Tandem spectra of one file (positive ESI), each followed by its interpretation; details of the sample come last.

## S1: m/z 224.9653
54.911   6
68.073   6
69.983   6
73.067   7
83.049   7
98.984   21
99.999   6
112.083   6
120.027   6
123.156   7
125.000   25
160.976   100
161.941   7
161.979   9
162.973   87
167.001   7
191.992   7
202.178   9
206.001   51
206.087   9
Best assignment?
Likely inorganic or metal-containing ion. Elutes at 2289 s.

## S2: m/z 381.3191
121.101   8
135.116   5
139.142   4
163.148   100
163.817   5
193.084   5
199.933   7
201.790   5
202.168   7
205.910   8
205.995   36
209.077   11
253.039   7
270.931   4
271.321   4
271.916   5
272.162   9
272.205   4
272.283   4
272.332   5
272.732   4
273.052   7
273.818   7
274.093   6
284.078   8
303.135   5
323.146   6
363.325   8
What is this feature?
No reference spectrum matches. No formula scored well. Low-mass fragments fit 163.148 C12H19+, 121.101 C9H13+. Elutes at 2138 s.

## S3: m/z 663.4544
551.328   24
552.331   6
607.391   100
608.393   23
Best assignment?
[M+H]+ of C42H63O4P; probably Tris(2,4-di-tert-butylphenyl)phosphate, CC(C)(C)c1ccc(OP(=O)(Oc2ccc(C(C)(C)C)cc2C(C)(C)C)Oc2ccc(C(C)(C)C)cc2C(C)(C)C)c(C(C)(C)C)c1 or a near isomer. Elutes at 2176 s.
Peak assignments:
- 551.328 C34H48O4P+ (C8H16 lost)
- 607.391 C38H56O4P+ (C4H8 lost)
Possible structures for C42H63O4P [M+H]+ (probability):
- Tris(2,4-di-tert-butylphenyl)phosphate, CC(C)(C)c1ccc(OP(=O)(Oc2ccc(C(C)(C)C)cc2C(C)(C)C)Oc2ccc(C(C)(C)C)cc2C(C)(C)C)c(C(C)(C)C)c1 (0.43)
- none of these (0.57)

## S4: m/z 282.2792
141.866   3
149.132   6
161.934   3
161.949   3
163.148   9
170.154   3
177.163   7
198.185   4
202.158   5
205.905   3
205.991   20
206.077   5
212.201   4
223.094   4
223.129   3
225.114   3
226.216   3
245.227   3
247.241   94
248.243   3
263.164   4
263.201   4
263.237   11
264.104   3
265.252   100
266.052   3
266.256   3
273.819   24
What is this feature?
The ion is C18H36NO+. This scan alone may not settle the call. Elutes at 1828 s.
Peak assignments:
- 149.132 C11H17+ (C7H19NO lost)
- 247.241 C18H31+ (H2O + NH3 lost)
- 265.252 C18H33O+ (NH3 lost)

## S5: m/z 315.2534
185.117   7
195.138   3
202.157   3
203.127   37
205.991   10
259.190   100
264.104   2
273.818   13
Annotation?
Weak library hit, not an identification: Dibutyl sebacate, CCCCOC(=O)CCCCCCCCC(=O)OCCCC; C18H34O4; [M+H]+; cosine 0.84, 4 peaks. Candidate ion formulas, none certain: C18H35O4+ (44% of fragment height). If right, neutral C18H34O4, [M+H]+. Assuming C18H35O4+: assigned ions: 259.190 C14H27O4+, 203.127 C10H19O4+, 185.117 C10H17O3+. Losses from the precursor: C4H8 to 259.190. Elutes at 1839 s.

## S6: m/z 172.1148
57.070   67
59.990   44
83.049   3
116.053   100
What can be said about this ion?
C9H18NS+; most likely C9H17NS as [M+H]+. No structure assigned. Elutes at 1712 s.
Peak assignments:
- 57.070 C4H9+ (C5H9NS lost)
- 59.990 CH2NS+ (C8H16 lost)
- 116.053 C5H10NS+ (C4H8 lost)
Possible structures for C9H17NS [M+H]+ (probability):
- CC1=NC(CC(C)C)SC1C (0.13)
- none of these (0.87)

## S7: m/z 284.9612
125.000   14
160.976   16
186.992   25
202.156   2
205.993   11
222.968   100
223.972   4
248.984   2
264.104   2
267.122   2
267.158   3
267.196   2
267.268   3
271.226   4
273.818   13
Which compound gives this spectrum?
[M+H]+ of C6H12Cl3O4P; a weak lead is Tris(2-chloroethyl) phosphate, O=P(OCCCl)(OCCCl)OCCCl or something close to it. Elutes at 1665 s.
Possible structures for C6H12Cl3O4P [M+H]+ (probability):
- Tris(2-chloroethyl) phosphate, O=P(OCCCl)(OCCCl)OCCCl (0.41)
- none of these (0.59)

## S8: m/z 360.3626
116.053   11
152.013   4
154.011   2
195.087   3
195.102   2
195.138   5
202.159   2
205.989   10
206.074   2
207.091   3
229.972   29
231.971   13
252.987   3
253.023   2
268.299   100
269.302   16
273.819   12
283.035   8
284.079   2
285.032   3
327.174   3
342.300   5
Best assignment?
[M]+ of C25H46N; probably Cetalkonium, CCCCCCCCCCCCCCCC[N+](C)(C)Cc1ccccc1 or a near isomer. Elutes at 1649 s.
Peak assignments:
- 268.299 C18H38N+ (C7H8 lost)
Possible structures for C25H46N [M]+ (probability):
- Cetalkonium, CCCCCCCCCCCCCCCC[N+](C)(C)Cc1ccccc1 (0.80)
- none of these (0.20)

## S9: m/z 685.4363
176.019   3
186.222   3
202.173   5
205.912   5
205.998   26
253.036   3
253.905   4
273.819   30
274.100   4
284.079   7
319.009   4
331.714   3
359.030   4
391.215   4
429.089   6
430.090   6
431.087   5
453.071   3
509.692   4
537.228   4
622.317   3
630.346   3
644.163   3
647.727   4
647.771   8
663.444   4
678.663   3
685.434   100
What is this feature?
Best ion formula, uncertain: C42H63NaO4P+. Another ion of the same compound would help confirm this. Elutes at 2203 s.

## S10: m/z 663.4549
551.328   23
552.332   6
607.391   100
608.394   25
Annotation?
[M+H]+ of C42H63O4P; probably Tris(2,4-di-tert-butylphenyl)phosphate, CC(C)(C)c1ccc(OP(=O)(Oc2ccc(C(C)(C)C)cc2C(C)(C)C)Oc2ccc(C(C)(C)C)cc2C(C)(C)C)c(C(C)(C)C)c1 or a near isomer. Elutes at 2210 s.
Peak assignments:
- 551.328 C34H48O4P+ (C8H16 lost)
- 607.391 C38H56O4P+ (C4H8 lost)
Possible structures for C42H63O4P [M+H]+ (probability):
- Tris(2,4-di-tert-butylphenyl)phosphate, CC(C)(C)c1ccc(OP(=O)(Oc2ccc(C(C)(C)C)cc2C(C)(C)C)Oc2ccc(C(C)(C)C)cc2C(C)(C)C)c(C(C)(C)C)c1 (0.43)
- none of these (0.57)

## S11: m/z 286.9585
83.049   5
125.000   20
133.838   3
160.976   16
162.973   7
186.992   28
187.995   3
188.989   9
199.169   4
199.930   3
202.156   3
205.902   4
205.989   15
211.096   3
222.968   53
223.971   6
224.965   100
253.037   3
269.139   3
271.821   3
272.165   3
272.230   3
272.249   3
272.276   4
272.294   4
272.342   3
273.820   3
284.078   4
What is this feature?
Likely inorganic or metal-containing ion. Elutes at 1639 s.

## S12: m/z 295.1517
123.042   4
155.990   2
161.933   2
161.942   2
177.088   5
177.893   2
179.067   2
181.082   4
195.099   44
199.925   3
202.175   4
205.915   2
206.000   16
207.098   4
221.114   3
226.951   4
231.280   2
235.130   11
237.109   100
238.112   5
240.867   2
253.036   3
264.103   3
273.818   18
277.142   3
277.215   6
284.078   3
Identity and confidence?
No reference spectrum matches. Candidate ion formulas, none certain: C12H27N2O2S2+ (49% of fragment height). Losses from the precursor: C2H4O2 to 235.130. Elutes at 2275 s.

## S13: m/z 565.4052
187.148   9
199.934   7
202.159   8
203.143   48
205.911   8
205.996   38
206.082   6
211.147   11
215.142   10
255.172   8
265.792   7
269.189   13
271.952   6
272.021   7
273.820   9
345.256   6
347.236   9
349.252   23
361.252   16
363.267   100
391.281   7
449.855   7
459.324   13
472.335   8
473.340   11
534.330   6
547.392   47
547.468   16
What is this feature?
[M+H]+ of C40H52O2; a weak lead is Canthaxanthin (Euglenanone), CC(C=CC=C(C)C=CC1=C(C)C(=O)CCC1(C)C)=CC=CC=C(C)C=CC=C(C)C=CC1=C(C)C(=O)CCC1(C)C or something close to it. Elutes at 1927 s.
Peak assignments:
- 187.148 C14H19+
- 203.143 C14H19O+
- 211.147 C16H19+
- 269.189 C19H25O+
- 347.236 C25H31O+
- 349.252 C25H33O+
- 361.252 C26H33O+
- 363.267 C26H35O+
- 473.340 C33H45O2+ (C7H8 lost)
- 547.392 C40H51O+ (H2O lost)
Possible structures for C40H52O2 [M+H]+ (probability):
- Canthaxanthin (Euglenanone), CC(C=CC=C(C)C=CC1=C(C)C(=O)CCC1(C)C)=CC=CC=C(C)C=CC=C(C)C=CC1=C(C)C(=O)CCC1(C)C (0.16)
- none of these (0.84)

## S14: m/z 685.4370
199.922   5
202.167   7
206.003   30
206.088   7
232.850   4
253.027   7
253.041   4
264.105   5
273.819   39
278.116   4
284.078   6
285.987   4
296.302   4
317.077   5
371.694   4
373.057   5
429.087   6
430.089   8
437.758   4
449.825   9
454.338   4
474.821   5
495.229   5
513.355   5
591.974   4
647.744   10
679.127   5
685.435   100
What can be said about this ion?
Best ion formula, uncertain: C42H63NaO4P+. Another ion of the same compound would help confirm this. Elutes at 2223 s.

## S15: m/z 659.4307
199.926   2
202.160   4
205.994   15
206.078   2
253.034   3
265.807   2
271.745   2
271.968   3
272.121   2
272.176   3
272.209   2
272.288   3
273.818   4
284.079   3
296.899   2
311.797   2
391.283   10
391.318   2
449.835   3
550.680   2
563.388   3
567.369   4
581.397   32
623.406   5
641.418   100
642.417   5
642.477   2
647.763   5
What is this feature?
The ion is C42H59O6+. Elutes at 1760 s.

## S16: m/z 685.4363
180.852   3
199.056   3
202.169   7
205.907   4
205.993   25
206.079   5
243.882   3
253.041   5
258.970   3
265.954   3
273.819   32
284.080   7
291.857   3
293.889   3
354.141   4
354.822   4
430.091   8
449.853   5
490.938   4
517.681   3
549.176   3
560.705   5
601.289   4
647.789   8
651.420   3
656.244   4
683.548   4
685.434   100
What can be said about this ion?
The ion is C42H63NaO4P+. Another ion of the same compound would help confirm this. Elutes at 2178 s.

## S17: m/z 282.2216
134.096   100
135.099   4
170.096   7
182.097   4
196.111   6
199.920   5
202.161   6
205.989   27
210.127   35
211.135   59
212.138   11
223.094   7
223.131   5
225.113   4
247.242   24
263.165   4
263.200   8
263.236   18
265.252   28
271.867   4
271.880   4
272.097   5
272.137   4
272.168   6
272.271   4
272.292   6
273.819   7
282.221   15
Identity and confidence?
C20H28N+; most likely C20H27N as [M+H]+. No structure assigned. This scan alone may not settle the call. Elutes at 1866 s.
Peak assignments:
- 134.096 C9H12N+ (C11H16 lost)
- 170.096 C12H12N+ (C8H16 lost)
- 196.111 C14H14N+ (C6H14 lost)
- 210.127 C15H16N+ (C5H12 lost)
- 211.135 C15H17N+•
- 282.221 precursor
Possible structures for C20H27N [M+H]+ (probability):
- N-phenyl-4-(2,4,4-trimethylpentan-2-yl)aniline, CC(C)(C)CC(C)(C)c1ccc(Nc2ccccc2)cc1 (0.23)
- DBDPA, CC(C)(C)c1ccc(Nc2ccc(C(C)(C)C)cc2)cc1 (0.15)
- 4-(2-methylheptan-2-yl)-N-phenylaniline, CCCCCC(C)(C)c1ccc(Nc2ccccc2)cc1 (0.06)
- none of these (0.56)

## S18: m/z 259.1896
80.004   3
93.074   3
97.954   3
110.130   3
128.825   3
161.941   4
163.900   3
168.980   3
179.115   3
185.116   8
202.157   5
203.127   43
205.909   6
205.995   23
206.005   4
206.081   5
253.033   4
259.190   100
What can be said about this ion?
C14H27O4+; most likely C14H26O4 as [M+H]+. No structure assigned. This scan alone may not settle the call. Elutes at 1822 s.
Peak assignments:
- 185.116 C10H17O3+ (C4H10O lost)
- 203.127 C10H19O4+ (C4H8 lost)
- 259.190 precursor
Possible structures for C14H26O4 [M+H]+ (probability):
- dibutyladipate, CCCCOC(=O)CCCCC(=O)OCCCC (0.08)
- Diisobutyl adipate, CC(C)COC(=O)CCCCC(=O)OCC(C)C (0.04)
- 10-butoxy-10-oxodecanoic acid, CCCCOC(=O)CCCCCCCCC(=O)O (in silico) (0.03)
- none of these (0.85)

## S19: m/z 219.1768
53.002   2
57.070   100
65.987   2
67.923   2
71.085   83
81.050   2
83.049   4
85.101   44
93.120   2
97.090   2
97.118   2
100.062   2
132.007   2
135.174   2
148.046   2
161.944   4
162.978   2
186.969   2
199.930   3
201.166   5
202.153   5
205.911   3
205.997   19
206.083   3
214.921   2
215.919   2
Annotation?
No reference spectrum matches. No formula scored well. Low-mass fragments fit 85.101 C6H13+, 71.085 C5H11+, 57.070 C4H9+. Elutes at 1680 s.

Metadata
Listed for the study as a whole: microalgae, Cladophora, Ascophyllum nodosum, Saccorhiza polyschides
Instrument: LTQ Orbitrap
Extract: ethyl acetate
Material: microalgal culture extract
Strain: CCAP 931-7
Title: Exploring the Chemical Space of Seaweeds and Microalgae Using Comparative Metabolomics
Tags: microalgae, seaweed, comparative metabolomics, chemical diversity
